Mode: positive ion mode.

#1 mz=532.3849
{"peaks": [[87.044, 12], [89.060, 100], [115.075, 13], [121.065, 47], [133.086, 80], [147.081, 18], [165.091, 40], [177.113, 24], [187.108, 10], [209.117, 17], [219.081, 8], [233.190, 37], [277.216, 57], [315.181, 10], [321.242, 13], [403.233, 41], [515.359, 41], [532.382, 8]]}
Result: Likely CC(C)(C)CC(C)(C)c1ccc(OCCOCCOCCOCCOCCOCCOCCO)cc1 (C28H50O8, [M+NH4]+). Class: Benzene and substituted derivatives. (p = 0.74). Elutes at 624 s.
Structure candidates for C28H50O8 [M+NH4]+, most likely first: CC(C)(C)CC(C)(C)c1ccc(OCCOCCOCCOCCOCCOCCOCCO)cc1, p=74%; none of these, p=26%
Fragment ions: 532.382 precursor; 515.359 C28H51O8+ loss of NH3; 403.233 C20H35O8+ from *c1ccc(OCCOCCOCCOCCOCCOCCOCCO)cc1; 315.181 C16H27O6+; 277.216 C18H29O2+ from *CCOCCOc1ccc(C(C)(C)CC(C)(C)C)cc1; 233.190 C16H25O+ from *CCOc1ccc(C(C)(C)CC(C)(C)C)cc1; 219.081 C16H11O+; 209.117 C12H17O3+; 165.091 C10H13O2+; 147.081 C10H11O+; 121.065 C8H9O+; 115.075 C6H11O2+; 87.044 C4H7O2+

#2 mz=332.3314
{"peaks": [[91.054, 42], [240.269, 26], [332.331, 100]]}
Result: [M]+ of C23H42N: Benzyl-dimethyl-tetradecylammonium, CCCCCCCCCCCCCC[N+](C)(C)Cc1ccccc1, or an isomer much like it. Class: Benzene and substituted derivatives. (p = 0.97). Elutes at 623 s.
Structure candidates for C23H42N [M]+, most likely first: Benzyl-dimethyl-tetradecylammonium, CCCCCCCCCCCCCC[N+](C)(C)Cc1ccccc1, p=97%; none of these, p=3%
Fragment ions: 332.331 precursor; 240.269 C16H34N+ loss of C7H8; 91.054 C7H7+

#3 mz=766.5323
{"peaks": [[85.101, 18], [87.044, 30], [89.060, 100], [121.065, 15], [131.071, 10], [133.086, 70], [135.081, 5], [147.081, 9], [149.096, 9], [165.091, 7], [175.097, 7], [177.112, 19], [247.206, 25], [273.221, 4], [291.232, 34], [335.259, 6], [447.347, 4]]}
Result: [M+NH4]+ of C39H72O13; a weak lead is CCCCCCCCCc1ccc(OCCOCCOCCOCCOCCOCCOCCOCCOCCOCCOCCOCCO)cc1 or something close to it. (p = 0.52). Elutes at 636 s.
Structure candidates for C39H72O13 [M+NH4]+, most likely first: CCCCCCCCCc1ccc(OCCOCCOCCOCCOCCOCCOCCOCCOCCOCCOCCOCCO)cc1, p=33%; CCCCCCC(C)(C)c1ccc(OCCOCCOCCOCCOCCOCCOCCOCCOCCOCCOCCOCCO)cc1, p=4%; none of these, p=63%
Fragment ions: 335.259 C21H35O3+; 291.232 C19H31O2+; 273.221 C19H29O+; 247.206 C17H27O+; 177.112 C8H17O4+; 175.097 C8H15O4+; 165.091 C10H13O2+; 149.096 C10H13O+; 147.081 C10H11O+; 135.081 C9H11O+; 133.086 C6H13O3+; 131.071 C6H11O3+; 121.065 C8H9O+; 89.060 C4H9O2+; 87.044 C4H7O2+; 85.101 C6H13+

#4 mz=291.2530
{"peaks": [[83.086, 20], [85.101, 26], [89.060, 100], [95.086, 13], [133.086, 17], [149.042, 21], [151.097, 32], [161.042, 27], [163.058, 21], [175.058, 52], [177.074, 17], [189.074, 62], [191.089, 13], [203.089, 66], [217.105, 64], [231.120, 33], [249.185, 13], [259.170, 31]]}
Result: [M+H]+ of C16H34O4; a weak lead is 2-[2-(2-decoxyethoxy)ethoxy]ethanol, CCCCCCCCCCOCCOCCOCCO or something close to it. Elutes at 622 s.

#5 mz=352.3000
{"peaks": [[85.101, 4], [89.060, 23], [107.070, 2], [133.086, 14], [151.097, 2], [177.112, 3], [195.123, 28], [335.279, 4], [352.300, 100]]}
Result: Ion formula probably C25H38N+. Possibly formed in the source. Elutes at 619 s.

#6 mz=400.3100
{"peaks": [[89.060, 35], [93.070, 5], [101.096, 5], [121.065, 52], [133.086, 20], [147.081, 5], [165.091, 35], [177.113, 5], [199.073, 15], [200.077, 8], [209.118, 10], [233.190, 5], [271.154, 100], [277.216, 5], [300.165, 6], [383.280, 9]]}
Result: Low-mass fragments fit 165.091 C10H13O2+, 133.086 C6H13O3+, 121.065 C8H9O+, 101.096 C6H13O+, 93.070 C7H9+, 89.060 C4H9O2+. Often a marker: 133.086 (polyethylene glycol unit), 89.060 (polyethylene glycol unit); isomers are possible. Elutes at 625 s.

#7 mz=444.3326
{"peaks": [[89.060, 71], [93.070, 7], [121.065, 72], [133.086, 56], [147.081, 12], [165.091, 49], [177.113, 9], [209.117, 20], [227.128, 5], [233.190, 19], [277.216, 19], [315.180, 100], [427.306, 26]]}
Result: Likely CC(C)(C)CC(C)(C)c1ccc(OCCOCCOCCOCCOCCO)cc1 (C24H42O6, [M+NH4]+). Class: Benzene and substituted derivatives. (p = 0.77). Elutes at 624 s.
Structure candidates for C24H42O6 [M+NH4]+, most likely first: CC(C)(C)CC(C)(C)c1ccc(OCCOCCOCCOCCOCCO)cc1, p=77%; none of these, p=23%
Fragment ions: 427.306 C24H43O6+ loss of NH3; 315.180 C16H27O6+ from *c1ccc(OCCOCCOCCOCCOCCO)cc1; 233.190 C16H25O+ from *CCOc1ccc(C(C)(C)CC(C)(C)C)cc1; 227.128 C12H19O4+; 209.117 C12H17O3+; 165.091 C10H13O2+; 147.081 C10H11O+; 121.065 C8H9O+; 93.070 C7H9+

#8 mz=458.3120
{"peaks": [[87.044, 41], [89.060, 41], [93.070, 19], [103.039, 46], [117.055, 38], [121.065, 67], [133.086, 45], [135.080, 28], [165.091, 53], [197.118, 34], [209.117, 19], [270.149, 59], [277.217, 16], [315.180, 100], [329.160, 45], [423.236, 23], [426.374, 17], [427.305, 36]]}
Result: Ion formula probably C24H44NO7+. (p = 0.72). Elutes at 624 s.
Fragment ions: 329.160 C16H25O7+; 315.180 C16H27O6+; 277.217 C18H29O2+; 209.117 C12H17O3+; 197.118 C11H17O3+; 165.091 C10H13O2+; 135.080 C9H11O+; 121.065 C8H9O+; 117.055 C5H9O3+; 103.039 C4H7O3+; 93.070 C7H9+; 87.044 C4H7O2+

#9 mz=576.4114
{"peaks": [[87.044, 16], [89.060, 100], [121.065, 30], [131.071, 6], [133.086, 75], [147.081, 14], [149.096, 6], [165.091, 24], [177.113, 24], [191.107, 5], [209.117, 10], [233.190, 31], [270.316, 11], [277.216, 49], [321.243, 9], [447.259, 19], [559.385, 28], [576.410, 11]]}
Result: Tentatively Anapoe-X-114, CC(C)(C)CC(C)(C)c1ccc(OCCOCCOCCOCCOCCOCCOCCOCCO)cc1 (C30H54O9, [M+NH4]+). (p = 0.53). Elutes at 623 s.
Structure candidates for C30H54O9 [M+NH4]+, most likely first: Anapoe-X-114, CC(C)(C)CC(C)(C)c1ccc(OCCOCCOCCOCCOCCOCCOCCOCCO)cc1, p=53%; CCCCCCCCc1ccc(OCCOCCOCCOCCOCCOCCOCCOCCO)cc1, p=11%; none of these, p=36%
Fragment ions: 576.410 precursor; 559.385 C30H55O9+ loss of NH3; 447.259 C22H39O9+; 277.216 C18H29O2+; 270.316 C18H40N+; 233.190 C16H25O+; 209.117 C12H17O3+; 191.107 C12H15O2+; 177.113 C8H17O4+; 165.091 C10H13O2+; 149.096 C10H13O+; 147.081 C10H11O+; 133.086 C6H13O3+; 131.071 C6H11O3+; 121.065 C8H9O+; 89.060 C4H9O2+; 87.044 C4H7O2+

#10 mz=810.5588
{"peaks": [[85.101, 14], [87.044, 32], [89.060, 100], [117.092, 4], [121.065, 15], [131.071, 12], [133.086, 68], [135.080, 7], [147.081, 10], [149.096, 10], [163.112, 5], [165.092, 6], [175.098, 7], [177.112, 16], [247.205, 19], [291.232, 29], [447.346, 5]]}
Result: [M+NH4]+ of C41H76O14; a weak lead is CCCCCCCCCc1ccc(OCCOCCOCCOCCOCCOCCOCCOCCOCCOCCOCCOCCOCCO)cc1 or something close to it. Class: Phenol ethers. (p = 0.52). Elutes at 635 s.
Structure candidates for C41H76O14 [M+NH4]+, most likely first: CCCCCCCCCc1ccc(OCCOCCOCCOCCOCCOCCOCCOCCOCCOCCOCCOCCOCCO)cc1, p=23%; CCCCCCC(C)(C)c1ccc(OCCOCCOCCOCCOCCOCCOCCOCCOCCOCCOCCOCCOCCO)cc1, p=5%; CCC(C)CCC(CC)c1ccc(OCCOCCOCCOCCOCCOCCOCCOCCOCCOCCOCCOCCOCCO)cc1, p=5%; CCCCCC(C)(CC)c1ccc(OCCOCCOCCOCCOCCOCCOCCOCCOCCOCCOCCOCCOCCO)cc1, p=3%; none of these, p=64%
Fragment ions: 291.232 C19H31O2+; 247.205 C17H27O+; 177.112 C8H17O4+; 165.092 C10H13O2+; 163.112 C11H15O+; 149.096 C10H13O+; 147.081 C10H11O+; 135.080 C9H11O+; 133.086 C6H13O3+; 131.071 C6H11O3+; 121.065 C8H9O+; 117.092 C6H13O2+; 89.060 C4H9O2+; 87.044 C4H7O2+; 85.101 C6H13+

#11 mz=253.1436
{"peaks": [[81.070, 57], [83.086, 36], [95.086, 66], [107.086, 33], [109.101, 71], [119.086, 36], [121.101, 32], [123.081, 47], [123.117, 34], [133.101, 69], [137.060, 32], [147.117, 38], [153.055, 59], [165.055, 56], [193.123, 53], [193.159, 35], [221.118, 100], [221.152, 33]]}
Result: Likely formula C14H20O4 ([M+H]+, ion C14H21O4+). (p = 0.85). Elutes at 617 s.
Fragment ions: 221.118 C13H17O3+ loss of CH4O; 193.123 C12H17O2+ loss of C2H4O2; 165.055 C9H9O3+ loss of C5H12O; 153.055 C8H9O3+; 147.117 C11H15+; 137.060 C8H9O2+; 133.101 C10H13+; 123.117 C9H15+; 123.081 C8H11O+; 121.101 C9H13+; 119.086 C9H11+; 109.101 C8H13+; 107.086 C8H11+; 95.086 C7H11+; 83.086 C6H11+; 81.070 C6H9+

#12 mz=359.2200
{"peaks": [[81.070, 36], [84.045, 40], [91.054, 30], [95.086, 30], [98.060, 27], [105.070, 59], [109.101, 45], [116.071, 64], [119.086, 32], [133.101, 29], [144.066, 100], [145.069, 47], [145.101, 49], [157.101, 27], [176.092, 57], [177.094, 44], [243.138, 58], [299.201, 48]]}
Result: Likely formula C20H32O4 ([M+Na]+, ion C20H32NaO4+). (p = 0.75). Elutes at 632 s.
Fragment ions: 299.201 C20H27O2+ loss of H5NaO2; 157.101 C12H13+; 145.101 C11H13+; 133.101 C10H13+; 119.086 C9H11+; 109.101 C8H13+; 105.070 C8H9+; 95.086 C7H11+; 91.054 C7H7+; 81.070 C6H9+

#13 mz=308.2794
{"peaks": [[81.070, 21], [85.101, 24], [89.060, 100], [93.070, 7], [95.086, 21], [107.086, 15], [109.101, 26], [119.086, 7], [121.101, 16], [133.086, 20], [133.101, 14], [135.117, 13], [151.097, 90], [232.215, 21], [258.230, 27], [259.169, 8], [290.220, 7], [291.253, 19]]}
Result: Likely formula C16H34O4 ([M+NH4]+, ion C16H38NO4+). A better scan would help confirm this. (p = 0.78). Elutes at 623 s.
Structure candidates for C16H34O4 [M+NH4]+, most likely first: 2-[2-(2-decoxyethoxy)ethoxy]ethanol, CCCCCCCCCCOCCOCCOCCO, p=40%; 2-[2-[2-(8-methylnonoxy)ethoxy]ethoxy]ethanol, CC(C)CCCCCCCOCCOCCOCCO, p=8%; none of these, p=52%
Fragment ions: 291.253 C16H35O4+ loss of NH3; 151.097 C6H15O4+; 135.117 C10H15+; 133.101 C10H13+; 121.101 C9H13+; 119.086 C9H11+; 109.101 C8H13+; 107.086 C8H11+; 95.086 C7H11+; 93.070 C7H9+; 85.101 C6H13+; 81.070 C6H9+

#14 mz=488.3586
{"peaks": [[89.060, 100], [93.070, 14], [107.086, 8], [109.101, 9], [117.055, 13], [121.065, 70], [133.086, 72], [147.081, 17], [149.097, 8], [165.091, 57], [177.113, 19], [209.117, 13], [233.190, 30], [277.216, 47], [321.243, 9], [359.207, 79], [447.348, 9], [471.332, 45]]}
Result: Likely CC(C)(C)CC(C)(C)c1ccc(OCCOCCOCCOCCOCCOCCO)cc1 (C26H46O7, [M+NH4]+). Class: Benzene and substituted derivatives. (p = 0.76). Elutes at 626 s.
Structure candidates for C26H46O7 [M+NH4]+, most likely first: CC(C)(C)CC(C)(C)c1ccc(OCCOCCOCCOCCOCCOCCO)cc1, p=76%; none of these, p=24%
Fragment ions: 471.332 C26H47O7+ loss of NH3; 359.207 C18H31O7+ from *c1ccc(OCCOCCOCCOCCOCCOCCO)cc1; 233.190 C16H25O+ from *CCOc1ccc(C(C)(C)CC(C)(C)C)cc1; 209.117 C12H17O3+; 165.091 C10H13O2+; 149.097 C10H13O+; 147.081 C10H11O+; 121.065 C8H9O+; 117.055 C5H9O3+; 109.101 C8H13+; 107.086 C8H11+; 93.070 C7H9+

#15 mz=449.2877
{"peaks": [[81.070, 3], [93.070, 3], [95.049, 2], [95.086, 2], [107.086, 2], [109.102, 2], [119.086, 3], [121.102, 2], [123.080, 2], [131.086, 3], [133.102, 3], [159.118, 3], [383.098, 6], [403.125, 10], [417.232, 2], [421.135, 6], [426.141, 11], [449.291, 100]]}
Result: Low-mass fragments fit 133.102 C10H13+, 131.086 C10H11+, 123.080 C8H11O+, 121.102 C9H13+, 109.102 C8H13+, 107.086 C8H11+, 95.086 C7H11+, 95.049 C6H7O+, 93.070 C7H9+, 81.070 C6H9+. Elutes at 626 s.

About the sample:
Source given for the study: environmental samples
Instrument: Q Exactive
Study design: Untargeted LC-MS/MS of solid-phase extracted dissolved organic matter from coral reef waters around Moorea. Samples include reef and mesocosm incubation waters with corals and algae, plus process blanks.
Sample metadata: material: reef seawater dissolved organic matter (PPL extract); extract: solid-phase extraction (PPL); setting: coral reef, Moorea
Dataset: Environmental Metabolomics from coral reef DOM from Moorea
